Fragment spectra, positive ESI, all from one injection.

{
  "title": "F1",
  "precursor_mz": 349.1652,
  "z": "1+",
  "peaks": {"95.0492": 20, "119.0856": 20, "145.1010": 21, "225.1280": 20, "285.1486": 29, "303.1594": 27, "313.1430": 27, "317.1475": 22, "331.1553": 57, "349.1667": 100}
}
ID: Losses from the precursor: H2O to 331.1553, 2 H2O to 313.1430, CH2O2 to 303.1594, CH2O2 + H2O to 285.1486. Small ions: 119.0856 C9H11+, 95.0492 C6H7O+. Retention 5.5 min.

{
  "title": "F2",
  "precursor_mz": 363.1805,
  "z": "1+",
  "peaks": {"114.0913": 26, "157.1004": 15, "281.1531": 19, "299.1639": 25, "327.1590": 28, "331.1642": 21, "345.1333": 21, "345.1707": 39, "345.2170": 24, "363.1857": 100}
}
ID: Losses from the precursor: H2O to 345.1707, 2 H2O to 327.1590, CH2O2 + H2O to 299.1639. Small ions: 114.0913 C6H12NO+. Retention 5.5 min.

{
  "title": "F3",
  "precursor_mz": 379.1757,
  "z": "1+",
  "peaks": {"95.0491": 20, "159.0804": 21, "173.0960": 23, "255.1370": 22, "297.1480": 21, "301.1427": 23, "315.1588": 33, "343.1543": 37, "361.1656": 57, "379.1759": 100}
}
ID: Likely formula C20H26O7 ([M+H]+, ion C20H27O7+). Confidence 0.90. Retention 5.5 min.
Peaks: m/z 379.1759 C20H27O7+ (precursor); m/z 361.1656 C20H25O6+; m/z 343.1543 C20H23O5+; m/z 315.1588 C19H23O4+; m/z 301.1427 C18H21O4+; m/z 297.1480 C19H21O3+; m/z 255.1370 C17H19O2+; m/z 173.0960 C12H13O+; m/z 159.0804 C11H11O+; m/z 95.0491 C6H7O+

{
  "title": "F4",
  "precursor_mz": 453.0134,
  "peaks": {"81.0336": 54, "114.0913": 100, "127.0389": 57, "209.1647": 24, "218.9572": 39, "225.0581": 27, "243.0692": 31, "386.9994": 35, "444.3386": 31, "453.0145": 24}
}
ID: Small ions: 127.0389 C6H7O3+, 114.0913 C6H12NO+, 81.0336 C5H5O+. Retention 5.6 min.

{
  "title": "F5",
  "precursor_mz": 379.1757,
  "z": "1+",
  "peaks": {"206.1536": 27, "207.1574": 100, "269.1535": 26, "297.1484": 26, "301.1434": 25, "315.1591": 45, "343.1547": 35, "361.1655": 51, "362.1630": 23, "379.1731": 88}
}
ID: Likely formula C20H26O7 ([M+H]+, ion C20H27O7+). Confidence 0.94. Retention 5.6 min.
Peaks: m/z 379.1731 C20H27O7+ (precursor); m/z 361.1655 C20H25O6+; m/z 343.1547 C20H23O5+; m/z 315.1591 C19H23O4+; m/z 301.1434 C18H21O4+; m/z 297.1484 C19H21O3+; m/z 269.1535 C18H21O2+

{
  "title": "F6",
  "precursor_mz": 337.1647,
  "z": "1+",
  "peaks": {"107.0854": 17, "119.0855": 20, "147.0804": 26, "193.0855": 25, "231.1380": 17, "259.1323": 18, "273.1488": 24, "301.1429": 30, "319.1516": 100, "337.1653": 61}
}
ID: Likely formula C18H24O6 ([M+H]+, ion C18H25O6+). Confidence 0.90. Retention 5.6 min.
Peaks: m/z 337.1653 C18H25O6+ (precursor); m/z 301.1429 C18H21O4+; m/z 273.1488 C17H21O3+; m/z 259.1323 C16H19O3+; m/z 231.1380 C15H19O2+; m/z 193.0855 C11H13O3+; m/z 147.0804 C10H11O+; m/z 119.0855 C9H11+; m/z 107.0854 C8H11+

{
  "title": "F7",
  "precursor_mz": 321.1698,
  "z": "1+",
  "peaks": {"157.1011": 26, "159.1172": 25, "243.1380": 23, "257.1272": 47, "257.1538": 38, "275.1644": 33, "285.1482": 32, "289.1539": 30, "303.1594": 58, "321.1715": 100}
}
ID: Losses from the precursor: H2O to 303.1594, 2 H2O to 285.1482, CH2O2 to 275.1644, CH2O2 + H2O to 257.1538. Small ions: 159.1172 C12H15+, 157.1011 C12H13+. Retention 5.7 min.

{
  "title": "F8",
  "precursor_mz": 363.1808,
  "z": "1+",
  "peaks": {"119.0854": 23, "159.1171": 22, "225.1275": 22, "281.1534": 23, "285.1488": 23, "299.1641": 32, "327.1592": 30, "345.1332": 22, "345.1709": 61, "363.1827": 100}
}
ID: Losses from the precursor: H2O to 345.1709, 2 H2O to 327.1592, CH2O2 + H2O to 299.1641. Small ions: 159.1171 C12H15+, 119.0854 C9H11+. Retention 5.8 min.

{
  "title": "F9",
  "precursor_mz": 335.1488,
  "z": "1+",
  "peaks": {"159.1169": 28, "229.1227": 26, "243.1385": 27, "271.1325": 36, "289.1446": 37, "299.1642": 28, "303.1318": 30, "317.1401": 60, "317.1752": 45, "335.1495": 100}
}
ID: Likely formula C18H22O6 ([M+H]+, ion C18H23O6+). Confidence 0.73. Retention 5.8 min.
Peaks: m/z 335.1495 C18H23O6+ (precursor); m/z 271.1325 C17H19O3+; m/z 243.1385 C16H19O2+; m/z 229.1227 C15H17O2+; m/z 159.1169 C12H15+

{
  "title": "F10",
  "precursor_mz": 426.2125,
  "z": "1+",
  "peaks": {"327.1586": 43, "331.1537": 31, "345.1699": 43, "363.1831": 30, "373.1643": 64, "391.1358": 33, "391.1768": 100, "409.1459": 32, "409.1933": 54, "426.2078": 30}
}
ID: Likely formula C21H28O8 ([M+NH4]+, ion C21H32NO8+). Confidence 0.95. Retention 5.8 min.
Peaks: m/z 426.2078 C21H32NO8+ (precursor); m/z 373.1643 C21H25O6+; m/z 345.1699 C20H25O5+; m/z 331.1537 C19H23O5+; m/z 327.1586 C20H23O4+

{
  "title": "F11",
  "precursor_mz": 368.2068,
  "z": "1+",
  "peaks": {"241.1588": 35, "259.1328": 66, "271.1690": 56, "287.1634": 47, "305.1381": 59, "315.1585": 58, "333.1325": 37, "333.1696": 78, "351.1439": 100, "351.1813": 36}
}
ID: Likely formula C19H26O6 ([M+NH4]+, ion C19H30NO6+). Confidence 0.98. Retention 5.9 min.
Peaks: m/z 351.1813 C19H27O6+; m/z 333.1696 C19H25O5+; m/z 315.1585 C19H23O4+; m/z 305.1381 C17H21O5+; m/z 287.1634 C18H23O3+; m/z 271.1690 C18H23O2+; m/z 259.1328 C16H19O3+; m/z 241.1588 C17H21O+

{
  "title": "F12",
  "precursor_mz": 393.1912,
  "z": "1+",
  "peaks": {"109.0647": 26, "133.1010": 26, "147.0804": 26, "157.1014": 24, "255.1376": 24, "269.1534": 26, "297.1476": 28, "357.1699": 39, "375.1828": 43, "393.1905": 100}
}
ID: Tentative composition C21H29O7+. Confidence 0.78. Retention 5.9 min.
Peaks: m/z 393.1905 C21H29O7+ (precursor); m/z 357.1699 C21H25O5+; m/z 297.1476 C19H21O3+; m/z 269.1534 C18H21O2+; m/z 255.1376 C17H19O2+; m/z 157.1014 C12H13+; m/z 147.0804 C10H11O+; m/z 109.0647 C7H9O+

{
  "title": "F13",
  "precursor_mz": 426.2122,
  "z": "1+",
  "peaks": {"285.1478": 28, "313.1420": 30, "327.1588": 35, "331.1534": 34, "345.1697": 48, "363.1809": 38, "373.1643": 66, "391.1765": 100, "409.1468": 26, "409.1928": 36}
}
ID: Likely formula C21H28O8 ([M+NH4]+, ion C21H32NO8+). Confidence 0.92. Retention 6.0 min.
Peaks: m/z 373.1643 C21H25O6+; m/z 363.1809 C20H27O6+; m/z 345.1697 C20H25O5+; m/z 331.1534 C19H23O5+; m/z 327.1588 C20H23O4+; m/z 285.1478 C18H21O3+

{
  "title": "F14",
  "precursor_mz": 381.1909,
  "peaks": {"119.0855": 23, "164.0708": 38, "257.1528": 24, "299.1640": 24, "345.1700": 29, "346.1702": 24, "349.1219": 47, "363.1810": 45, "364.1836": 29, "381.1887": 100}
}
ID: Tentative composition C20H29O7+. Confidence 0.81. Retention 6.0 min.
Peaks: m/z 381.1887 C20H29O7+ (precursor); m/z 363.1810 C20H27O6+; m/z 345.1700 C20H25O5+; m/z 299.1640 C19H23O3+; m/z 257.1528 C17H21O2+; m/z 119.0855 C9H11+

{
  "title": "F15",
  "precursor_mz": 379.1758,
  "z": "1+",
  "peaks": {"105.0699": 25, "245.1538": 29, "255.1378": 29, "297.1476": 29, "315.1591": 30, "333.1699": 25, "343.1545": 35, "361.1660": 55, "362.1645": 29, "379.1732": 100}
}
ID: Likely formula C20H26O7 ([M+H]+, ion C20H27O7+). Confidence 0.93. Retention 6.0 min.
Peaks: m/z 379.1732 C20H27O7+ (precursor); m/z 343.1545 C20H23O5+; m/z 333.1699 C19H25O5+; m/z 315.1591 C19H23O4+; m/z 297.1476 C19H21O3+; m/z 255.1378 C17H19O2+; m/z 245.1538 C16H21O2+; m/z 105.0699 C8H9+

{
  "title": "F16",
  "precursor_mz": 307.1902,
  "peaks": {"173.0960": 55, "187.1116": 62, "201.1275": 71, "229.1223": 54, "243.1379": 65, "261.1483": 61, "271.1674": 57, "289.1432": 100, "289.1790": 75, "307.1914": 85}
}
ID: The ion is C18H27O4+. Confidence 1.00. Retention 6.1 min.
Peaks: m/z 307.1914 C18H27O4+ (precursor); m/z 289.1790 C18H25O3+; m/z 261.1483 C16H21O3+; m/z 243.1379 C16H19O2+; m/z 229.1223 C15H17O2+; m/z 201.1275 C14H17O+; m/z 187.1116 C13H15O+; m/z 173.0960 C12H13O+

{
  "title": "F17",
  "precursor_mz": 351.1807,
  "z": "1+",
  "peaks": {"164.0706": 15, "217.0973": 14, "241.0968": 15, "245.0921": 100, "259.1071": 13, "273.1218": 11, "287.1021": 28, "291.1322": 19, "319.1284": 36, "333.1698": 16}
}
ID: The ion is C19H27O6+. A better scan would help confirm this. Much of the strong signal is not assigned to this ion. Retention 6.1 min.

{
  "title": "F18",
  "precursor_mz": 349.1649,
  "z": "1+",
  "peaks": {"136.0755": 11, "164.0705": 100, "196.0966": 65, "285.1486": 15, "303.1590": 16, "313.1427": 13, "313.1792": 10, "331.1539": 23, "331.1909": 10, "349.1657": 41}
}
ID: Likely formula C19H24O6 ([M+H]+, ion C19H25O6+). Much of the strong signal is not assigned to this ion. Retention 6.1 min.

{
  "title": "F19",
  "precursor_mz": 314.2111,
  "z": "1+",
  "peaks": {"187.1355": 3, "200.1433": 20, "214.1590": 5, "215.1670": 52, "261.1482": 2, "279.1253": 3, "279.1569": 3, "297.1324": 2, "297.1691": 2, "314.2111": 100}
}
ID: Likely formula C20H27NO2 ([M+H]+, ion C20H28NO2+). Confidence 0.73. Retention 6.2 min.
Peaks: m/z 314.2111 C20H28NO2+ (precursor); m/z 215.1670 C15H21N+•; m/z 214.1590 C15H20N+; m/z 200.1433 C14H18N+

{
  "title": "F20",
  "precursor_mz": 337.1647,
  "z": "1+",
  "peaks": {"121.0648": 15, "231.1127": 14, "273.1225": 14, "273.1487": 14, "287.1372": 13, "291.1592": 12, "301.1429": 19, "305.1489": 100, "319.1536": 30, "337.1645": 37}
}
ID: Likely formula C18H24O6 ([M+H]+, ion C18H25O6+). Retention 6.3 min.

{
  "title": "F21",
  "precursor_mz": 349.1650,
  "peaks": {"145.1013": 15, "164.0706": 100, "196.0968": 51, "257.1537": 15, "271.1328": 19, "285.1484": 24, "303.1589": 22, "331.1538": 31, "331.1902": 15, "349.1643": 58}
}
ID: Likely formula C19H24O6 ([M+H]+, ion C19H25O6+). Confidence 0.85. Retention 6.3 min.
Peaks: m/z 349.1643 C19H25O6+ (precursor); m/z 331.1538 C19H23O5+; m/z 303.1589 C18H23O4+; m/z 285.1484 C18H21O3+; m/z 271.1328 C17H19O3+; m/z 257.1537 C17H21O2+

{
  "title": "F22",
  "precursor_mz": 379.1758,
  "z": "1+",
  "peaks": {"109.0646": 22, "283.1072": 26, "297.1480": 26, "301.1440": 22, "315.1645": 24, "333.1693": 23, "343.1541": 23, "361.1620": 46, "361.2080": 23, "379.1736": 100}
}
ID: Likely formula C20H26O7 ([M+H]+, ion C20H27O7+). Confidence 0.94. Retention 6.5 min.
Peaks: m/z 379.1736 C20H27O7+ (precursor); m/z 343.1541 C20H23O5+; m/z 333.1693 C19H25O5+; m/z 301.1440 C18H21O4+; m/z 297.1480 C19H21O3+; m/z 109.0646 C7H9O+

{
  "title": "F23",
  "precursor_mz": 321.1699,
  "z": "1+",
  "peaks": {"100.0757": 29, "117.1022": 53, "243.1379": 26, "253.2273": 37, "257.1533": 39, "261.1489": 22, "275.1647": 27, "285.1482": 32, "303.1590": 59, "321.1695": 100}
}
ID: Likely formula C18H24O5 ([M+H]+, ion C18H25O5+). Confidence 0.86. Retention 6.5 min.
Peaks: m/z 321.1695 C18H25O5+ (precursor); m/z 303.1590 C18H23O4+; m/z 285.1482 C18H21O3+; m/z 275.1647 C17H23O3+; m/z 261.1489 C16H21O3+; m/z 257.1533 C17H21O2+; m/z 243.1379 C16H19O2+

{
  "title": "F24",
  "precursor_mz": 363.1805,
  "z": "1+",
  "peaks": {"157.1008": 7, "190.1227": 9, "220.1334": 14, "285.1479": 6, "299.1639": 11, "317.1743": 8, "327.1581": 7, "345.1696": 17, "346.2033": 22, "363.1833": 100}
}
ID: Losses from the precursor: H2O to 345.1696, 2 H2O to 327.1581, CH2O2 to 317.1743, CH2O2 + H2O to 299.1639. Small ions: 157.1008 C12H13+. Retention 6.6 min.

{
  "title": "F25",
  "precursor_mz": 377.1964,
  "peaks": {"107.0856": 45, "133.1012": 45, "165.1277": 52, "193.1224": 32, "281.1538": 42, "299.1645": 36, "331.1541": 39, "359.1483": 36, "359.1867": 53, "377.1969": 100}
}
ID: The ion is C21H29O6+. Confidence 1.00. Retention 6.6 min.
Peaks: m/z 377.1969 C21H29O6+ (precursor); m/z 331.1541 C19H23O5+; m/z 299.1645 C19H23O3+; m/z 281.1538 C19H21O2+; m/z 193.1224 C12H17O2+; m/z 165.1277 C11H17O+; m/z 107.0856 C8H11+

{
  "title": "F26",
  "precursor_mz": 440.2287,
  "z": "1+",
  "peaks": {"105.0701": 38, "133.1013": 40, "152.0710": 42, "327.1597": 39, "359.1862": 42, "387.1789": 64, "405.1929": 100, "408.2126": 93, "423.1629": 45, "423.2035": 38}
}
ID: Tentative composition C22H34NO8+. Confidence 0.67. Retention 6.6 min.
Peaks: m/z 387.1789 C22H27O6+; m/z 359.1862 C21H27O5+; m/z 327.1597 C20H23O4+; m/z 152.0710 C8H10NO2+; m/z 105.0701 C8H9+

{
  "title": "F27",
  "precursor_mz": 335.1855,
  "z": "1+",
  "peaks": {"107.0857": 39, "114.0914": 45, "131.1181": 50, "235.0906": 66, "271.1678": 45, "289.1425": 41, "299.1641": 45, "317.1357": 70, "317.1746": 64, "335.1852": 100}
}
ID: The ion is C19H27O5+. Confidence 1.00. Retention 6.6 min.
Peaks: m/z 335.1852 C19H27O5+ (precursor); m/z 317.1746 C19H25O4+; m/z 299.1641 C19H23O3+; m/z 289.1425 C17H21O4+; m/z 107.0857 C8H11+

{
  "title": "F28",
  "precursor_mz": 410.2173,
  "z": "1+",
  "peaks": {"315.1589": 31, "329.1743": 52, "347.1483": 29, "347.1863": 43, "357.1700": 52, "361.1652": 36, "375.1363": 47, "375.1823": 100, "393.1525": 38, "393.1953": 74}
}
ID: Unknown. Retention 6.6 min.

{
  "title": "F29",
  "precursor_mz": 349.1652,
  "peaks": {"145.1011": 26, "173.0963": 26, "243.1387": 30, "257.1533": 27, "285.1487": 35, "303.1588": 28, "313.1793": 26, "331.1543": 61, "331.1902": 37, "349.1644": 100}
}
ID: Likely formula C19H24O6 ([M+H]+, ion C19H25O6+). Confidence 0.86. Retention 6.6 min.
Peaks: m/z 349.1644 C19H25O6+ (precursor); m/z 331.1543 C19H23O5+; m/z 303.1588 C18H23O4+; m/z 285.1487 C18H21O3+; m/z 257.1533 C17H21O2+; m/z 243.1387 C16H19O2+; m/z 173.0963 C12H13O+

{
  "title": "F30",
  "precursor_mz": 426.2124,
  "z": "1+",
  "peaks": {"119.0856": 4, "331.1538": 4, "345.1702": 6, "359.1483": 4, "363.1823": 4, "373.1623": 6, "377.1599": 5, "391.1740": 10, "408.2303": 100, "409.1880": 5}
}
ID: Likely formula C21H28O8 ([M+NH4]+, ion C21H32NO8+). Much of the strong signal is not assigned to this ion. Retention 6.7 min.

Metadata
Source given for the study: environmental samples
MS platform: Q Exactive
Extract: solid phase extraction (PPL), methanol
Method: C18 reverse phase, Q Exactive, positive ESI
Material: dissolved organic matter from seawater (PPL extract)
Study: Lab ETNP 2017 and 2018
Accession: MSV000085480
